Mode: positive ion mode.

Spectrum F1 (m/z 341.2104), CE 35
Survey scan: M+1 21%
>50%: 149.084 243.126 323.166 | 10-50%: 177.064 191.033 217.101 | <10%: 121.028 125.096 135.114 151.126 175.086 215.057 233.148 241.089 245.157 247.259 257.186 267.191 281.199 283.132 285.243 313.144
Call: Composition C22H29O3+; not identified further. This scan alone may not settle the call. Some main peaks are unassigned, so the spectrum may be mixed. tR 4712 s.

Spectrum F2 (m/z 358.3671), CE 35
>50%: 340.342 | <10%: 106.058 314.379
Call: Ion formula probably C22H48NO2+. This scan alone may not settle the call. Some main peaks are unassigned, so the spectrum may be mixed. tR 4709 s.

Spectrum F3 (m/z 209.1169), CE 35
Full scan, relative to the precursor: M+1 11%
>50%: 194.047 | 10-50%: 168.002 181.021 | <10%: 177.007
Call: Composition C12H17O3+; not identified further. This scan alone may not settle the call. Some main peaks are unassigned, so the spectrum may be mixed. tR 4716 s.

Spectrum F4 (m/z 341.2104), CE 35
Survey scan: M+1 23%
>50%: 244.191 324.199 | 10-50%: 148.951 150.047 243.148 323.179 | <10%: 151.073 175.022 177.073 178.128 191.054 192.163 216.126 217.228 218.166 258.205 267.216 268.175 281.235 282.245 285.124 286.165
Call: Composition C22H29O3+; not identified further. Another ion of the same compound would help confirm this. Some main peaks are unassigned, so the spectrum may be mixed. tR 4716 s.

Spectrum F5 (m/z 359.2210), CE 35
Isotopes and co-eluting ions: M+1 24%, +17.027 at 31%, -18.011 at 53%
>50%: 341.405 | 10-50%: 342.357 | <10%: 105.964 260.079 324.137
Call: Composition C22H31O4+; not identified further. This scan alone may not settle the call. Some main peaks are unassigned, so the spectrum may be mixed. tR 4714 s.

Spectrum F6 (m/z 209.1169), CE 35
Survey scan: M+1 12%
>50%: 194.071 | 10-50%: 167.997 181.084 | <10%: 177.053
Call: Composition C12H17O3+; not identified further. This scan alone may not settle the call. Some main peaks are unassigned, so the spectrum may be mixed. tR 4717 s.

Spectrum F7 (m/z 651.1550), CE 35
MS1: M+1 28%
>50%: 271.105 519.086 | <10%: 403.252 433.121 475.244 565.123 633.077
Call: Composition C29H31O17+; not identified further. This scan alone may not settle the call. tR 4706 s.

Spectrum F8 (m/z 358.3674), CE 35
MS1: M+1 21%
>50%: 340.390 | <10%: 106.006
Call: Ion formula probably C22H48NO2+. Some main peaks are unassigned, so the spectrum may be mixed. tR 4710 s.

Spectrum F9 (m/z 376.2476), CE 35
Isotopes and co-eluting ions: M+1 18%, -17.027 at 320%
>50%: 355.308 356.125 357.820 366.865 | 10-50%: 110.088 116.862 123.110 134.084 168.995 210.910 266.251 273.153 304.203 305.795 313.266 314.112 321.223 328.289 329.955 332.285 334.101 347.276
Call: Ion formula probably C22H34NO4+. Some main peaks are unassigned, so the spectrum may be mixed. tR 4714 s.

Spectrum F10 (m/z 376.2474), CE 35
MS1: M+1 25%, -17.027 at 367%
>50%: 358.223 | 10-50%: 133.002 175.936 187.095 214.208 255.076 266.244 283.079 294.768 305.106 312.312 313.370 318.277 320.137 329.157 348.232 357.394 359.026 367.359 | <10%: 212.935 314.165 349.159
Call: Composition C22H34NO4+; not identified further. Another ion of the same compound would help confirm this. Some main peaks are unassigned, so the spectrum may be mixed. tR 4716 s.

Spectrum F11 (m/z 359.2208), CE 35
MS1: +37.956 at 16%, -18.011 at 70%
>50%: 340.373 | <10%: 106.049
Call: Composition C22H31O4+; not identified further. This scan alone may not settle the call. Some main peaks are unassigned, so the spectrum may be mixed. tR 4708 s.

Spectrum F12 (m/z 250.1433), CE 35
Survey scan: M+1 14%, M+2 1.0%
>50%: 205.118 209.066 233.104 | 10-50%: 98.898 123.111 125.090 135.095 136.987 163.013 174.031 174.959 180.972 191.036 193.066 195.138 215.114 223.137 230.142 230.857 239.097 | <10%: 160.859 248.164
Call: Ion formula probably C14H20NO3+. Some main peaks are unassigned, so the spectrum may be mixed. tR 4704 s.

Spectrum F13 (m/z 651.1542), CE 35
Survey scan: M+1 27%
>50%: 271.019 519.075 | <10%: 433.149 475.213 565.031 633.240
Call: Composition C29H31O17+; not identified further. This scan alone may not settle the call. Some main peaks are unassigned, so the spectrum may be mixed. tR 4702 s.

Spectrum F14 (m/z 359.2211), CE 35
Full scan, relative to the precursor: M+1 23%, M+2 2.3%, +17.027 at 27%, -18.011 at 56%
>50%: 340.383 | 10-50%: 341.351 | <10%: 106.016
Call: Composition C22H31O4+; not identified further. This scan alone may not settle the call. Some main peaks are unassigned, so the spectrum may be mixed. tR 4712 s.

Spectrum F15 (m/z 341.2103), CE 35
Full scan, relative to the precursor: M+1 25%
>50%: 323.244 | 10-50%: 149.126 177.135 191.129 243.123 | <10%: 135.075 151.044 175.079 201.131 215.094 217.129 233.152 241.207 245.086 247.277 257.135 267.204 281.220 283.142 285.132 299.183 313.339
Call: Composition C22H29O3+; not identified further. This scan alone may not settle the call. Some main peaks are unassigned, so the spectrum may be mixed. tR 4711 s.

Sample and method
Listed for the study as a whole: Petroselinum crispum, blank sample
Acquired on: LTQ-FT (Thermo Fisher Scientific)
Run details: tissue: shoot; organism: Petroselinum crispum; cultivar: Paramount; treatment: greenhouse grown
Project: LC-MS analysis of parsley
Repository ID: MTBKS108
